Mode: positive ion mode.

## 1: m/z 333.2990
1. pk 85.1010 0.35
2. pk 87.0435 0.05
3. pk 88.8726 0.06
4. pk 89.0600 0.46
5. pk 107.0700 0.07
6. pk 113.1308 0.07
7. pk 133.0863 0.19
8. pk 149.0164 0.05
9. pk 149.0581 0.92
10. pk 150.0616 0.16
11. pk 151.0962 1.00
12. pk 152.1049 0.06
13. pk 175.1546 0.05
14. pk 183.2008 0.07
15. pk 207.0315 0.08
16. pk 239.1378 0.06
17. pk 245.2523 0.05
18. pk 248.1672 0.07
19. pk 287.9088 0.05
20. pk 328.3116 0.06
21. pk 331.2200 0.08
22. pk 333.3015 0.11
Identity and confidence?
Likely formula C19H40O4 ([M+H]+, ion C19H41O4+). This scan alone may not settle the call. (p = 0.86). Elutes at 6.7 min.
Annotated peaks: 85.1010 C6H13+; 87.0435 C4H7O2+; 107.0700 C4H11O3+; 151.0962 C6H15O4+; 333.3015 C19H41O4+ (precursor)
Possible structures for C19H40O4 [M+H]+ (probability): 2-[2-(2-tridecoxyethoxy)ethoxy]ethanol, CCCCCCCCCCCCCOCCOCCOCCO (0.41); 2-[2-[2-(11-methyldodecoxy)ethoxy]ethoxy]ethanol, CC(C)CCCCCCCCCCOCCOCCOCCO (0.04); something else (0.55)

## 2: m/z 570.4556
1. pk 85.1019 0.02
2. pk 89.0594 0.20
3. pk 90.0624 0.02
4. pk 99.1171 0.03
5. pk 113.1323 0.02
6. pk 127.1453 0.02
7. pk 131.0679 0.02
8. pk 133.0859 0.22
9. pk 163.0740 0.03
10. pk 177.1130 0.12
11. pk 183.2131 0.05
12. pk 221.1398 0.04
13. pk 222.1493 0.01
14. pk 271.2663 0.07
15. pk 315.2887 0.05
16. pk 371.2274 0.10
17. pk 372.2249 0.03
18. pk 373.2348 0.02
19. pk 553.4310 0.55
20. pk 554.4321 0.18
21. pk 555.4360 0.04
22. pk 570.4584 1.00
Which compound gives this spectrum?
Likely formula C29H60O9 ([M+NH4]+, ion C29H64NO9+). This scan alone may not settle the call. (p = 0.89). Elutes at 6.7 min.
Annotated peaks: 89.0594 C4H9O2+; 99.1171 C7H15+; 113.1323 C8H17+; 133.0859 C6H13O3+; 163.0740 C10H11O2+; 371.2274 C16H35O9+; 553.4310 C29H61O9+; 570.4584 C29H64NO9+ (precursor)
Possible structures for C29H60O9 [M+NH4]+ (probability): CCCCCCCCCCCCCOCCOCCOCCOCCOCCOCCOCCOCCO (0.31); CC(C)CCCCCCCCCCOCCOCCOCCOCCOCCOCCOCCOCCO (0.05); something else (0.64)

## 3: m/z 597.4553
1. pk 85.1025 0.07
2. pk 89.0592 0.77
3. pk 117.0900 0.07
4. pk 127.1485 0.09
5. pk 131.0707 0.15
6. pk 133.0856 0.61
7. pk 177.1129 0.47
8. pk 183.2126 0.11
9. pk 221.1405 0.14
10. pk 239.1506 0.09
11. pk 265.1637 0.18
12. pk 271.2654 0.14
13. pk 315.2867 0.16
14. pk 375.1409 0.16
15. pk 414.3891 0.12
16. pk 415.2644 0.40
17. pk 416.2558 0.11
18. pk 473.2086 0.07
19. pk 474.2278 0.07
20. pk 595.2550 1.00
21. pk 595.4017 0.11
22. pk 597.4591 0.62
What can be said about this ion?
Best ion formula, uncertain: C31H65O10+. This scan alone may not settle the call. Elutes at 6.7 min.

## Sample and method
Organism or sample type: Homo sapiens
Instrument: maXis
Sample: material: feces
Title: Danone fermentation study
Tags: fecal, fermentation, fermented foods
